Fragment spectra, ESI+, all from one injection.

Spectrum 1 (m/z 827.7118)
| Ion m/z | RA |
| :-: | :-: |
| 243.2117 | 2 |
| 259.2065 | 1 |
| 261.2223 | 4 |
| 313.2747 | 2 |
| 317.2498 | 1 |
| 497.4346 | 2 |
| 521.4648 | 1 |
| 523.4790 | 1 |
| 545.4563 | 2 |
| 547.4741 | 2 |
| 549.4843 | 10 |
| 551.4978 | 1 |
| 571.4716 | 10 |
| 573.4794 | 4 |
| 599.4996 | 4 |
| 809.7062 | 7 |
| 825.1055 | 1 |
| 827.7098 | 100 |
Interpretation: The ion is C53H95O6+. Another ion of the same compound would help confirm this. Estimated probability 0.91. Retention 10.0 min.
Peak assignments: 827.7098 C53H95O6+ precursor; 809.7062 C53H93O5+ loss of H2O; 571.4716 C37H63O4+; 547.4741 C35H63O4+; 545.4563 C35H61O4+; 497.4346 C34H57O2+; 313.2747 C19H37O3+; 261.2223 C18H29O+; 259.2065 C18H27O+; 243.2117 C18H27+

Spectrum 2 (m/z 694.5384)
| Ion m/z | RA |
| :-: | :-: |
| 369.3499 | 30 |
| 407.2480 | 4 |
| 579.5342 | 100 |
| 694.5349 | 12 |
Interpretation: Best ion formula, uncertain: C37H77NO8P+. Retention 11.0 min.

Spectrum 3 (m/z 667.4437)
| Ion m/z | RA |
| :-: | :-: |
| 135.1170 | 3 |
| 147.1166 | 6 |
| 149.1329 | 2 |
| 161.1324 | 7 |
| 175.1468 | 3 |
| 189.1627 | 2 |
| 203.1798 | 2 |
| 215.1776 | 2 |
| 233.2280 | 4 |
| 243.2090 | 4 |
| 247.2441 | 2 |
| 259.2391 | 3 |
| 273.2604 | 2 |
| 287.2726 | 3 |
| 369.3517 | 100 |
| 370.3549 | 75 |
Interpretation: Fragments with one fitting formula: 161.1324 C12H17+, 147.1166 C11H15+. No formula scored well. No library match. Retention 10.6 min.

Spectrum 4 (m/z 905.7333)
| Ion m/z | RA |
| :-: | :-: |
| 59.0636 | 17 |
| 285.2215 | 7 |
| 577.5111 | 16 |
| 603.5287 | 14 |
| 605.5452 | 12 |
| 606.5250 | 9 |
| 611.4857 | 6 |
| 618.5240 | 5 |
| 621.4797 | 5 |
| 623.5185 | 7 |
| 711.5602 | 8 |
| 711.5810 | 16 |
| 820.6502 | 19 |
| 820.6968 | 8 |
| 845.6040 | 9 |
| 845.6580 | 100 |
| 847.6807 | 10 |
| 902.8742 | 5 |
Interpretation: Best ion formula, uncertain: C57H97N2O6+. Another ion of the same compound would help confirm this. Estimated probability 0.65. Retention 9.6 min.
Peak assignments: 847.6807 C55H91O6+ loss of C2H6N2; 845.6580 C54H87NO6+•; 711.5810 C45H77NO5+•; 711.5602 C45H75O6+; 623.5185 C40H67N2O3+; 618.5240 C42H68NO2+; 606.5250 C41H68NO2+; 605.5452 C34H73N2O6+; 577.5111 C39H65N2O+; 285.2215 C20H29O+

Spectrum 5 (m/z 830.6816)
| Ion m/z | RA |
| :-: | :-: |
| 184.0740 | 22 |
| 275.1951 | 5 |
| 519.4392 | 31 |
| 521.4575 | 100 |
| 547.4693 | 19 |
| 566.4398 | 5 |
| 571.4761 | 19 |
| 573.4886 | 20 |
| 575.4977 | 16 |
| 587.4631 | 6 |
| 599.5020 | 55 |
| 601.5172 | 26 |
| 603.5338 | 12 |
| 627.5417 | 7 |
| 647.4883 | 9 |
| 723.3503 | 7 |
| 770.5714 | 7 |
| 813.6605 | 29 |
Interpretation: Best ion formula, uncertain: C51H92NO7+. Retention 9.1 min.
Peak assignments: 813.6605 C51H89O7+ loss of NH3; 647.4883 C39H67O7+; 603.5338 C39H71O4+; 601.5172 C39H69O4+; 599.5020 C39H67O4+; 573.4886 C37H65O4+; 571.4761 C37H63O4+; 566.4398 C33H60NO6+; 521.4575 C33H61O4+; 519.4392 C33H59O4+; 184.0740 C9H12O4+•

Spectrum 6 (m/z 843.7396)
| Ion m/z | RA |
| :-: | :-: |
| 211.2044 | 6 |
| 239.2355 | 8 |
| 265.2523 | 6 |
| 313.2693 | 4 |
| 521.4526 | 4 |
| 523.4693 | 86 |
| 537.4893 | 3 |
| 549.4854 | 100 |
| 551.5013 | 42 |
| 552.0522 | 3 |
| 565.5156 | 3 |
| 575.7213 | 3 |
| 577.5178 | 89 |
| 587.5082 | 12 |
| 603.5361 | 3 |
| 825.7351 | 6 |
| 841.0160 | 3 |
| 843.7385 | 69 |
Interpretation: Best ion formula, uncertain: C54H99O6+. Retention 10.3 min.
Peak assignments: 843.7385 C54H99O6+ precursor; 825.7351 C54H97O5+ loss of H2O; 577.5178 C37H69O4+; 551.5013 C35H67O4+; 549.4854 C35H65O4+; 265.2523 C18H33O+

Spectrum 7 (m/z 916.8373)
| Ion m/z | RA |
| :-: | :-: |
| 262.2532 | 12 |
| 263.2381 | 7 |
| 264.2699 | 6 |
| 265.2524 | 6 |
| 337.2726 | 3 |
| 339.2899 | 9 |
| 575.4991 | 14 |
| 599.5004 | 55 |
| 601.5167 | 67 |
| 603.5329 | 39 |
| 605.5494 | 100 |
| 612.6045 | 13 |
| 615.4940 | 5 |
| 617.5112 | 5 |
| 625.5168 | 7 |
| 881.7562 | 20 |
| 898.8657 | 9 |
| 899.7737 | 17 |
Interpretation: Best ion formula, uncertain: C58H110NO6+. Retention 10.2 min.
Peak assignments: 617.5112 C39H69O5+; 605.5494 C39H73O4+; 603.5329 C39H71O4+; 601.5167 C39H69O4+; 339.2899 C21H39O3+; 265.2524 C18H33O+; 264.2699 C18H34N+; 263.2381 C18H31O+; 262.2532 C18H32N+

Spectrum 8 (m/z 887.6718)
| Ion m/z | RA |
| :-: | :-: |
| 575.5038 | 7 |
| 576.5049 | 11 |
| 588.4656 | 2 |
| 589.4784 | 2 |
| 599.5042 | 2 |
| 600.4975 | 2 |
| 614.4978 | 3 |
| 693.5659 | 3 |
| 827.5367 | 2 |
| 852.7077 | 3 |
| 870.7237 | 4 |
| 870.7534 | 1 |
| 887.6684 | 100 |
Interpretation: Best ion formula, uncertain: C55H92NaO7+. Another ion of the same compound would help confirm this. Retention 9.3 min.

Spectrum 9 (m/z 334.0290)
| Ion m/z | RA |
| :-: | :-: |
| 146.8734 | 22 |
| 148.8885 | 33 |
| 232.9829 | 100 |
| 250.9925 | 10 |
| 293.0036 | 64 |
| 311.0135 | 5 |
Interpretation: Likely inorganic or metal-containing ion. Estimated probability 0.80. Retention 13.1 min.

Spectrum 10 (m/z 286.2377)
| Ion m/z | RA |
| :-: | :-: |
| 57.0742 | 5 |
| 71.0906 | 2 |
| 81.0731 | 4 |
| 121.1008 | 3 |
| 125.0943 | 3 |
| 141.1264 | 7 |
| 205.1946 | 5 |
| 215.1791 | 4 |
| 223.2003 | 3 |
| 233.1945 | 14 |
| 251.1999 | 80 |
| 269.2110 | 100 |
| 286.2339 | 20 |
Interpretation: Ion C16H32NO3+, likely [M+NH4]+ of C16H28O3; structure open. Estimated probability 0.85. Retention 13.3 min.
Peak assignments: 269.2110 C16H29O3+ loss of NH3; 251.1999 C16H27O2+ loss of H2O + NH3; 205.1946 C15H25+ loss of CH7NO3

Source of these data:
Organism: Homo sapiens
Sample metadata: method: QTOF positive mode; material: plasma
Title: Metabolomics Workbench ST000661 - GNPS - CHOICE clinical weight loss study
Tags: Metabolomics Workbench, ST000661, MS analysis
